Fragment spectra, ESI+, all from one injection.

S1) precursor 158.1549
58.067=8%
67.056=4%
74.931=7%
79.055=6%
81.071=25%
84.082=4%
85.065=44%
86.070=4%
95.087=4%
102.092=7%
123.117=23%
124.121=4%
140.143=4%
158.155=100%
Tentatively 2,2,6,6-Tetramethyl-4-piperidinol, CC1(C)CC(O)CC(C)(C)N1 (C9H19NO, [M+H]+). Confidence 0.53. Retention 15 s.
Fragment ions: 67.056 C5H7+; 79.055 C6H7+; 81.071 C6H9+; 84.082 C5H10N+; 85.065 C5H9O+; 95.087 C7H11+; 102.092 C5H12NO+; 123.117 C9H15+; 140.143 C9H18N+; 158.155 precursor
Candidates for C9H19NO [M+H]+, with the chance of each: 0.53 2,2,6,6-Tetramethyl-4-piperidinol, CC1(C)CC(O)CC(C)(C)N1; 0.06 6-ethyl-2,2-dimethylpiperidin-4-ol, CCC1CC(O)CC(C)(C)N1; 0.03 5-amino-1,3,3-trimethylcyclohexan-1-ol, CC1(C)CC(N)CC(C)(O)C1; 0.38 none of these

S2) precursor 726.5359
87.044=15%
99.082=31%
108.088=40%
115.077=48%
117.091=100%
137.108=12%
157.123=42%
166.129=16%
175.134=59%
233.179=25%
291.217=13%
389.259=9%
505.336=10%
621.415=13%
Small ions: 87.044 C4H7O2+. Retention 610 s.

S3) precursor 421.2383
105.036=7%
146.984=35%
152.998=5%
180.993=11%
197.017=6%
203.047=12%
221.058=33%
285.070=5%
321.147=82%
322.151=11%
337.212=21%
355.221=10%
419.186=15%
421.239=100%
Ion C18H39NaO7P+, likely [M+Na]+ of C18H39O7P; structure open. A better scan would help confirm this. Confidence 0.93. Retention 408 s.
Fragment ions: 146.984 C4H4O4P+; 321.147 C12H27NaO6P+; 337.212 C16H34O5P+
Candidates for C18H39O7P [M+Na]+, with the chance of each: 0.38 Tri(butoxyethyl)phosphate, CCCCOCCOP(=O)(OCCOCCCC)OCCOCCCC; 0.11 tris[2-(2-methylpropoxy)ethyl] phosphate, CC(C)COCCOP(=O)(OCCOCC(C)C)OCCOCC(C)C; 0.03 tris[2-[(2-methylpropan-2-yl)oxy]ethyl] phosphate, CC(C)(C)OCCOP(=O)(OCCOC(C)(C)C)OCCOC(C)(C)C; 0.48 none of these

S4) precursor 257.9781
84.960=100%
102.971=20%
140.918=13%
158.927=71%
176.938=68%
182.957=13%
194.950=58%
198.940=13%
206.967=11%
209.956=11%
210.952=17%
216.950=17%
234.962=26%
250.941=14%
Likely inorganic or metal-containing ion. Confidence 0.80. Retention 15 s.

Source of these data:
Instrument: maXis
Method: C18 RP-UPLC maXis Impact positive mode
Run type: blank
Tags: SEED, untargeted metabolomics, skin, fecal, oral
